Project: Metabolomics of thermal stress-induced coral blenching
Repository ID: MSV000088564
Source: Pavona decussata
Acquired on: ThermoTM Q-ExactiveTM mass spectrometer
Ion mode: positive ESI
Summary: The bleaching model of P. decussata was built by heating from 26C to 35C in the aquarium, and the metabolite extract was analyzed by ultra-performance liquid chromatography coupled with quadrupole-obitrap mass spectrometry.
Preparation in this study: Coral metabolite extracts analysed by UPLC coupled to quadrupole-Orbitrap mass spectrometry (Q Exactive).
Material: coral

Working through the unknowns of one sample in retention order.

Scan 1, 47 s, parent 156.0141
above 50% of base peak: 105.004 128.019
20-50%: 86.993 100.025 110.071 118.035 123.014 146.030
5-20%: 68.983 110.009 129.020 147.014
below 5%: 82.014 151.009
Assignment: Likely magnesium adduct ion: MgC4H6NO4+.

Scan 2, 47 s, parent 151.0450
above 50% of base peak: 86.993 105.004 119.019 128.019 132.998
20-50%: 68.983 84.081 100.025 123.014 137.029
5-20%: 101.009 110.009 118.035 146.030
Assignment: Precursor loses C2H4 to 123.014, CH4O to 119.019, C2H6O to 105.004.

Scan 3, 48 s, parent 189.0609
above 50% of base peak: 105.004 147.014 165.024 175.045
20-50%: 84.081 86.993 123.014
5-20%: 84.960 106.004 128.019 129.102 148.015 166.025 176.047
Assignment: Precursor loses C3H6 to 147.014.

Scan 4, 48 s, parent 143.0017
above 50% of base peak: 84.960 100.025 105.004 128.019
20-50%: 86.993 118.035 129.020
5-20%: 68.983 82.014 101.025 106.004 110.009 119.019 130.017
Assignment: Likely magnesium adduct ion: MgC4H7O2S+.

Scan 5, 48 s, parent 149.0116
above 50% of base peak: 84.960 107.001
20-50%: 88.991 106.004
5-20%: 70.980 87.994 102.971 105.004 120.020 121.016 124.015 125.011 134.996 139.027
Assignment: Precursor loses CO to 121.016, C2H2O to 107.001, C2H6O to 102.971, C2H4O2 to 88.991.

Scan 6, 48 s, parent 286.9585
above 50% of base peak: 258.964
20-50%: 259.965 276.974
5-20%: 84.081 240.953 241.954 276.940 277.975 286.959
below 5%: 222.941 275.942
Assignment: Likely inorganic or metal-containing ion.

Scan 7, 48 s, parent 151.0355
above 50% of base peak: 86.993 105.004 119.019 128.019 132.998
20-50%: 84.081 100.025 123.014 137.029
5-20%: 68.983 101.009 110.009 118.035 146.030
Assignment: Likely magnesium adduct ion: MgC5H7N2O2+.

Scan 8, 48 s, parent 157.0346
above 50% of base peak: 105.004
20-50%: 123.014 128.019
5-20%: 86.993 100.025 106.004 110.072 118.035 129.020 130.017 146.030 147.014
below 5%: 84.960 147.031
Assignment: Likely magnesium adduct ion: MgC5H9O4+.

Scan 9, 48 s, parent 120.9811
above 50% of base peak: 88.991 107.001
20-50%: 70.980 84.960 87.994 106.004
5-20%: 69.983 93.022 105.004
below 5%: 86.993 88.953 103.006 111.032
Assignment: Likely calcium adduct ion: CaCH5O4+.

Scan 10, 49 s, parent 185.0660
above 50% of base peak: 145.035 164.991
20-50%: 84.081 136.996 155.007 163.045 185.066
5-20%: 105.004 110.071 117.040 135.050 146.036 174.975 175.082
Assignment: By mass alone: 110.071 C5H8N3+. Often a marker: 110.071 (histidine immonium); isomers are possible.

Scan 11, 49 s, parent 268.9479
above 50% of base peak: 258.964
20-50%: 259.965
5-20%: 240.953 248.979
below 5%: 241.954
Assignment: Likely inorganic or metal-containing ion.

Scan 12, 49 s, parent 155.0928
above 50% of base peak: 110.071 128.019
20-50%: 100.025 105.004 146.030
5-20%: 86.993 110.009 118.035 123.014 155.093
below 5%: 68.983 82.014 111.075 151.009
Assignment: Ion formula probably C6H11N4O+. The call may need more than this one scan. Much of the strong signal is not assigned to this ion.

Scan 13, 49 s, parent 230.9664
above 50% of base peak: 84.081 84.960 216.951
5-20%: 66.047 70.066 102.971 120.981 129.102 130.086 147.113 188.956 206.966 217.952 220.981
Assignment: No confident match or formula.

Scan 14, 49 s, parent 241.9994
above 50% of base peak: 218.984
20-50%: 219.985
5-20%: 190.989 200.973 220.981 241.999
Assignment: Likely inorganic or metal-containing ion.

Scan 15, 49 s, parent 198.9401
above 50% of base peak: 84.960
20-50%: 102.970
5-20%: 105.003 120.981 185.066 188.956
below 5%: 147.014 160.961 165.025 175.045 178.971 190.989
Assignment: Likely inorganic or metal-containing ion.

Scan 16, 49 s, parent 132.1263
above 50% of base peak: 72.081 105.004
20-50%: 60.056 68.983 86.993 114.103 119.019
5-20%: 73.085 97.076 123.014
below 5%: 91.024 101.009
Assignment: By mass alone: 72.081 C4H10N+.

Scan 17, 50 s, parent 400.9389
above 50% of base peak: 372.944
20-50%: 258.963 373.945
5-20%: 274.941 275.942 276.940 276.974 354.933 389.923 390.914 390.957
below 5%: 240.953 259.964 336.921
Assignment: Likely inorganic or metal-containing ion.

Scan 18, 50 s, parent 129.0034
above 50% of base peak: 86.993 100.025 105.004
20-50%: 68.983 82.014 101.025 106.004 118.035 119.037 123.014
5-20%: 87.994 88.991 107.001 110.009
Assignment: Likely magnesium adduct ion: MgC3H5O4+.

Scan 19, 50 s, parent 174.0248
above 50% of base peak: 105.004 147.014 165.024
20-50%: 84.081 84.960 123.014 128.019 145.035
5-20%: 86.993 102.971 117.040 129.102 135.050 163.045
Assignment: Precursor loses HCN to 147.014, CH2O2 to 128.019.

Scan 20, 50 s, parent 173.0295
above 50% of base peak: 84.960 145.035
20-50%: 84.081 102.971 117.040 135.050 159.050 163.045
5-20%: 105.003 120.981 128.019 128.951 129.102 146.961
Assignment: Precursor loses CO to 145.035.

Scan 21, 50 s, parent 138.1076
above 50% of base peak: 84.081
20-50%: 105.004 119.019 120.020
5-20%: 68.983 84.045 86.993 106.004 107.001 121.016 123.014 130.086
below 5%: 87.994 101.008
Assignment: No confident match or formula.

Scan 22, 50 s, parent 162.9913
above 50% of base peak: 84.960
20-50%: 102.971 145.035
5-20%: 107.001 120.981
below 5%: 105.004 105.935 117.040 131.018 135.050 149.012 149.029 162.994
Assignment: Likely metal adduct ion.

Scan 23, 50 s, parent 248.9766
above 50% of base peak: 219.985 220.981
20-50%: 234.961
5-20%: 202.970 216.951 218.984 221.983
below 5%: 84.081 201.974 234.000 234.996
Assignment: Likely inorganic or metal-containing ion.

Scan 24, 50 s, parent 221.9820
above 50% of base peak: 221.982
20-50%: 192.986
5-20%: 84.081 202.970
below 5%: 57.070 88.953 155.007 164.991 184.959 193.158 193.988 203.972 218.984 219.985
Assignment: Likely inorganic or metal-containing ion.

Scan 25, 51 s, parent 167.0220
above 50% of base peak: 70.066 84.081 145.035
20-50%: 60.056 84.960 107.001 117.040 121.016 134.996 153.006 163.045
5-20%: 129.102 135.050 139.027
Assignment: Precursor loses CO to 139.027, CH4O to 134.996, CH2O2 to 121.016, C2H4O2 to 107.001.

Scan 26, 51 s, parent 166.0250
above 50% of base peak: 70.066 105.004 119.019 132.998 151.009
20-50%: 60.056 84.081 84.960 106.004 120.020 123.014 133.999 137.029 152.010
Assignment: By mass alone: 70.066 C4H8N+. Often a marker: 70.066 (proline immonium); isomers are possible.

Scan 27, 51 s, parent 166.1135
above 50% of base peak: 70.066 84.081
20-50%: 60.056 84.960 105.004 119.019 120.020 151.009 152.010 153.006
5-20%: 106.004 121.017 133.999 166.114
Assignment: Unknown.

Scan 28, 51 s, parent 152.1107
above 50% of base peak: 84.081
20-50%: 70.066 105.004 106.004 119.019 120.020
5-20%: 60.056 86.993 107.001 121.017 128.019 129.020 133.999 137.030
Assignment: Unknown.

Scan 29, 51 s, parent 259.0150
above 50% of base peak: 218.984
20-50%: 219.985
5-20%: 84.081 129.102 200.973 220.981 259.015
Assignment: Tentative formulas, best first: C5H12N2O6PS+, score 0.16.
